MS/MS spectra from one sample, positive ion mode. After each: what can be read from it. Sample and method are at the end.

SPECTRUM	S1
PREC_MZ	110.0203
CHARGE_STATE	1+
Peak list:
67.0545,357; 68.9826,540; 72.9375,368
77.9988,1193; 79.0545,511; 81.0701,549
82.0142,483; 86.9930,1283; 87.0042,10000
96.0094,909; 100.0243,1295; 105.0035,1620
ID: Reads as magnesium adduct ion (MgC2H4N3O+). Estimated probability 0.65. Retention time: 110 s.

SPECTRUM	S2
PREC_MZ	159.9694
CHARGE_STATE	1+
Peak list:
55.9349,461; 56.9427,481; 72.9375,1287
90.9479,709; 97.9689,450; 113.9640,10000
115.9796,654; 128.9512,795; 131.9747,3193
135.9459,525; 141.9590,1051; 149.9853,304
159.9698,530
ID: Likely inorganic or metal-containing ion. Estimated probability 0.80. Retention time: 114 s.

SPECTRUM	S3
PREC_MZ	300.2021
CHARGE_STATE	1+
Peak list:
86.0966,349; 89.0599,10000 (C4H9O2+ (*CCOCCO)); 90.0631,1004
133.0863,4963 (C6H13O3+ (*CCOCCOCCO)); 134.0899,814; 177.1126,778
283.1762,587 (C12H27O7+ loss of NH3)
ID: Likely Hexaethylene glycol, OCCOCCOCCOCCOCCOCCO (C12H26O7, [M+NH4]+). Estimated probability 0.85. Retention time: 114 s.
Candidates for C12H26O7 [M+NH4]+, with the chance of each: Hexaethylene glycol, OCCOCCOCCOCCOCCOCCO 85%; something else 15%

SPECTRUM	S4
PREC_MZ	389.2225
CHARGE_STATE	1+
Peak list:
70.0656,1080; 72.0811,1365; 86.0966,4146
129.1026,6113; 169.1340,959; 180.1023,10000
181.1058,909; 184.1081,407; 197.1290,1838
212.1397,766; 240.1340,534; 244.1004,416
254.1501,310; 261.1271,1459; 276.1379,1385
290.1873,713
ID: Candidate ion formulas, none certain: C25H29N2O2+ (77% of fragment height); C17H33N4O4S+ (98% of fragment height). If right, neutral C25H28N2O2, [M+H]+. If C25H29N2O2+: peaks explained: 276.1379 C19H18NO+, 261.1271 C19H17O+, 197.1290 C10H17N2O2+, 180.1023 C10H14NO2+, 169.1340 C9H17N2O+, 129.1026 C6H13N2O+, 86.0966 C5H12N+, 72.0811 C4H10N+, 70.0656 C4H8N+. Retention time: 119 s.

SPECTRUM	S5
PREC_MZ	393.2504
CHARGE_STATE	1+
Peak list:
70.0655,608 (C4H8N+); 84.0810,1111 (C5H10N+); 120.0812,1206 (C8H10N+)
129.1026,10000 (C6H13N2O+); 229.1551,306; 231.1499,305
246.1815,789 (C11H24N3O3+)
ID: [M+H]+ of C20H32N4O4; probably Phe-Lys-Val, CC(C)C(NC(=O)C(CCCCN)NC(=O)C(N)Cc1ccccc1)C(=O)O or a near isomer. Estimated probability 0.71. Retention time: 127 s.
Candidates for C20H32N4O4 [M+H]+, with the chance of each: Phe-Lys-Val, CC(C)C(NC(=O)C(CCCCN)NC(=O)C(N)Cc1ccccc1)C(=O)O 71%; something else 29%

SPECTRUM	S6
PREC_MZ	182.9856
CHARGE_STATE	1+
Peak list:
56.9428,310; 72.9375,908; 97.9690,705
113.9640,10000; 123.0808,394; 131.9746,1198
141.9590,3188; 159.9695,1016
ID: Likely inorganic or metal-containing ion. Estimated probability 0.80. Retention time: 129 s.

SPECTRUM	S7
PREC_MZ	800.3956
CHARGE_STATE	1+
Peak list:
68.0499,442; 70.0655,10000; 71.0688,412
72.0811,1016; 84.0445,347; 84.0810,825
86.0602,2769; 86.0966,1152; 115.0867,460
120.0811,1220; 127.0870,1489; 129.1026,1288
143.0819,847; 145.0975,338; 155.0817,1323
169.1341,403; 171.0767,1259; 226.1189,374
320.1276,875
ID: Small ions: 171.0767 C7H11N2O3+, 155.0817 C7H11N2O2+, 143.0819 C6H11N2O2+, 129.1026 C6H13N2O+, 127.0870 C6H11N2O+, 120.0811 C8H10N+, 86.0966 C5H12N+, 86.0602 C4H8NO+, 84.0810 C5H10N+, 72.0811 C4H10N+, 70.0655 C4H8N+. Possible markers: 70.0655 (proline immonium). Retention time: 143 s.

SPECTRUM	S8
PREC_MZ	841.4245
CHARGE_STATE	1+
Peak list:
68.0499,380; 70.0655,10000 (C4H8N+); 71.0688,522
72.0812,1104 (C4H10N+); 84.0446,412 (C4H6NO+); 84.0810,987 (C5H10N+)
86.0602,2700 (C4H8NO+); 86.0966,1238 (C5H12N+); 101.0711,316
115.0868,402 (C5H11N2O+); 120.0810,1300 (C8H10N+); 127.0869,1456 (C6H11N2O+)
129.1025,1147 (C6H13N2O+); 143.0818,1005 (C6H11N2O2+); 145.0975,316
155.0819,1109 (C7H11N2O2+); 169.0971,314; 171.0768,1715 (C7H11N2O3+)
ID: Tentative composition C44H57N8O9+. Estimated probability 0.78. Retention time: 143 s.

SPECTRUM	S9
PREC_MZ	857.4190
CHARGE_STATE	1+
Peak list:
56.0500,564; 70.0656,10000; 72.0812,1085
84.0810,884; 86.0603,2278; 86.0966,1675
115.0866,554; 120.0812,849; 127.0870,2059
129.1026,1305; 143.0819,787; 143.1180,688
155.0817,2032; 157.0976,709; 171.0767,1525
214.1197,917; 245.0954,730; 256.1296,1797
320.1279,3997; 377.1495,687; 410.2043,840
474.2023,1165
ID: Small ions: 171.0767 C7H11N2O3+, 157.0976 C7H13N2O2+, 155.0817 C7H11N2O2+, 143.1180 C7H15N2O+, 143.0819 C6H11N2O2+, 129.1026 C6H13N2O+, 127.0870 C6H11N2O+, 120.0812 C8H10N+, 115.0866 C5H11N2O+, 86.0966 C5H12N+, 86.0603 C4H8NO+, 84.0810 C5H10N+, 72.0812 C4H10N+, 70.0656 C4H8N+, 56.0500 C3H6N+. Possible markers: 86.0966 (leucine or isoleucine immonium), 70.0656 (proline immonium). Retention time: 144 s.

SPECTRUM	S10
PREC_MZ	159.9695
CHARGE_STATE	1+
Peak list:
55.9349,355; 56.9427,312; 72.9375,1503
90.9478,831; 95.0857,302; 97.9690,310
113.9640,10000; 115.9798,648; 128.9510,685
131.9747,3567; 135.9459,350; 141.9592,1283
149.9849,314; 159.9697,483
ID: Likely inorganic or metal-containing ion. Estimated probability 0.80. Retention time: 147 s.

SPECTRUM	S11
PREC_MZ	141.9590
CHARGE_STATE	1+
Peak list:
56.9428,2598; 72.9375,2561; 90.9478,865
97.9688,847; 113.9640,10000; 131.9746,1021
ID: Likely inorganic or metal-containing ion. Estimated probability 0.80. Retention time: 148 s.

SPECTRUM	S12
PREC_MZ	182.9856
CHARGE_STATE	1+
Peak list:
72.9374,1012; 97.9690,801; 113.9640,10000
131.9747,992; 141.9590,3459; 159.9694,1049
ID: Likely inorganic or metal-containing ion. Estimated probability 0.80. Retention time: 158 s.

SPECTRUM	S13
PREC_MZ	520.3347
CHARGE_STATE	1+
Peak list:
70.0655,465; 84.0447,422; 86.0965,590
87.0443,1046 (C4H7O2+); 89.0599,10000 (C4H9O2+); 101.0712,927
120.0809,801; 131.0708,326; 133.0863,5483 (C6H13O3+)
177.1023,695; 177.1140,469
ID: Tentative composition C22H50NO12+. Estimated probability 0.79. Retention time: 162 s.

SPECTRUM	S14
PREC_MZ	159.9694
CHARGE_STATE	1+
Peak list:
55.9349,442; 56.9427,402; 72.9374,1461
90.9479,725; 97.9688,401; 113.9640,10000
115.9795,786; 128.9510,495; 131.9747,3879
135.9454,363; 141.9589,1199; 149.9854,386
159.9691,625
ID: Likely inorganic or metal-containing ion. Estimated probability 0.80. Retention time: 192 s.

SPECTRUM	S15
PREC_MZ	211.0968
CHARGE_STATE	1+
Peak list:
105.0337,5713 (C7H5O+ benzoyl); 106.0370,791; 149.0601,10000 (C9H9O2+ (*CCOC(=O)c1ccccc1))
150.0634,2158
ID: Likely 2-(2-Hydroxyethoxy)ethyl benzoate, O=C(OCCOCCO)c1ccccc1 (C11H14O4, [M+H]+). Estimated probability 0.76. Retention time: 195 s.
Candidates for C11H14O4 [M+H]+, with the chance of each: 2-(2-Hydroxyethoxy)ethyl benzoate, O=C(OCCOCCO)c1ccccc1 76%; something else 24%

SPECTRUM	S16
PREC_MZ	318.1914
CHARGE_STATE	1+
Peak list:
55.0549,540 (C4H7+); 57.0341,468 (C3H5O+); 69.0704,421 (C5H9+)
95.0857,1736 (C7H11+); 97.0650,5244 (C6H9O+); 99.0442,10000 (C5H7O2+)
101.0598,1578 (C5H9O2+); 106.0863,415; 109.0651,1266 (C7H9O+)
109.1016,742 (C8H13+); 111.0443,723 (C6H7O2+); 111.0807,872 (C7H11O+)
113.0600,1065 (C6H9O2+); 115.0756,2590 (C6H11O2+); 121.1012,634 (C9H13+)
123.0806,1162 (C8H11O+); 137.0966,777 (C9H13O+); 141.0921,603 (C8H13O2+)
155.1068,536 (C9H15O2+); 157.0862,1213 (C8H13O3+); 169.0862,829 (C9H13O3+)
179.1075,583
ID: C15H28NO6+; most likely C15H24O6 as [M+NH4]+. No structure assigned. Estimated probability 0.89. Retention time: 201 s.
Candidates for C15H24O6 [M+NH4]+, with the chance of each: CC=COC1C(C2COC(C)(C)O2)OC2OC(C)(C)OC21 11%; something else 89%

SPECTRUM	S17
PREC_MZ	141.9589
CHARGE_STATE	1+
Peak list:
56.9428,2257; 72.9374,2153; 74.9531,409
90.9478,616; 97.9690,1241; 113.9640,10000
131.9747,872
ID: Likely inorganic or metal-containing ion. Estimated probability 0.80. Retention time: 204 s.

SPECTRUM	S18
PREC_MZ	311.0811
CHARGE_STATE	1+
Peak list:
64.9274,321; 92.0497,1438 (C6H6N+ (*c1ccc(N)cc1)); 93.0528,594
102.9297,428; 108.0447,3237 (C6H6NO+); 109.0481,1003
155.0694,586; 156.0117,4890 (C6H6NO2S+ (*S(=O)(=O)c1ccc(N)cc1)); 156.0770,10000 (C6H10N3O2+ (*Nc1cc(OC)nc(OC)n1))
157.0152,3237; 157.0814,3123; 158.0069,4131
158.0818,521; 163.8226,373; 196.9350,347
218.0228,676 (C6H8N3O4S+ (*S(=O)(=O)Nc1cc(OC)nc(OC)n1)); 219.0269,1133; 220.0204,765
245.1042,1744 (C12H13N4O2+ loss of H2O2S); 246.1068,2771; 254.0015,383
296.8645,363
ID: Likely Sulfadimethoxine, COc1cc(NS(=O)(=O)c2ccc(N)cc2)nc(OC)n1 (C12H14N4O4S, [M+H]+). Class: Benzene and substituted derivatives. Estimated probability 0.76. Retention time: 205 s.
Candidates for C12H14N4O4S [M+H]+, with the chance of each: Sulfadimethoxine, COc1cc(NS(=O)(=O)c2ccc(N)cc2)nc(OC)n1 76%; sulphamoprine, COc1cc(OC)nc(NS(=O)(=O)c2ccc(N)cc2)n1 9%; Sulfadoxine, COc1ncnc(NS(=O)(=O)c2ccc(N)cc2)c1OC 5%; something else 10%

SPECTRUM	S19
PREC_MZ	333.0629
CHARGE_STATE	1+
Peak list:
89.8771,268; 149.0601,1306 (C9H9O2+); 150.0632,1366 (C5H9N3NaO+)
169.0855,319 (C9H13O3+); 180.9852,253; 265.2471,338
333.0632,10000 (C12H14N4NaO4S+ precursor)
ID: Likely Sulfadimethoxine, COc1cc(NS(=O)(=O)c2ccc(N)cc2)nc(OC)n1 (C12H14N4O4S, [M+Na]+). Class: Benzene and substituted derivatives. This ion alone may not settle the call. Estimated probability 0.74. Retention time: 205 s.

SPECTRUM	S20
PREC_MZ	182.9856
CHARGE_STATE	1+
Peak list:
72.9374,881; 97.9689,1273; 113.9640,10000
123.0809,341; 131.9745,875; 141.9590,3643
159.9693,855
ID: Likely inorganic or metal-containing ion. Estimated probability 0.80. Retention time: 210 s.

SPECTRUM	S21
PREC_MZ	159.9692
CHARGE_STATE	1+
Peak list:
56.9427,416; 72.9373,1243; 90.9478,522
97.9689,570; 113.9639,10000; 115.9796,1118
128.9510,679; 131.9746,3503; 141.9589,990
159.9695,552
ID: Likely inorganic or metal-containing ion. Estimated probability 0.80. Retention time: 223 s.

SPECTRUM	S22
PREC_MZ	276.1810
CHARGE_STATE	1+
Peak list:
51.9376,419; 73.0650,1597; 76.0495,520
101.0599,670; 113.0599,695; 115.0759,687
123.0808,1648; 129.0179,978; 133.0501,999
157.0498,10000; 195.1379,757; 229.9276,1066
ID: Tentative composition C13H26NO5+. Some main peaks are unassigned, so the spectrum may be mixed. Retention time: 224 s.

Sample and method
Organism or sample type: Homo sapiens
Instrument: Q Exactive
Study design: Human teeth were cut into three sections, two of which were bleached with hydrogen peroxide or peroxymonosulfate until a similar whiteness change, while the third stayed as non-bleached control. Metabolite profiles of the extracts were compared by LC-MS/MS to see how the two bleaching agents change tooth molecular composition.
Material: tooth crown (enamel and dentin)
Method: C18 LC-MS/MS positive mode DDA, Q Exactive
Treatment: no bleaching (control)
Title: phase 3 300 human teeth samples
Tags: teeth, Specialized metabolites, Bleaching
